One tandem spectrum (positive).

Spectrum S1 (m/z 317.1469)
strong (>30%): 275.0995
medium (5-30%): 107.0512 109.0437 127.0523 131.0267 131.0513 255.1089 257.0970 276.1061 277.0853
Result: Ion formula probably C17H21N2O4+. This scan alone may not settle the call. Much of the strong signal is not assigned to this ion. Eluted at 3.8 min.

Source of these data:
Source given for the study: animalia
Instrument: maXis
Preparation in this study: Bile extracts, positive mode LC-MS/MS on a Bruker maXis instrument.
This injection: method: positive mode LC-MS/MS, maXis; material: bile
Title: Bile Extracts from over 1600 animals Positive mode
Keywords: Bile Acids, Animals, Bile Salts
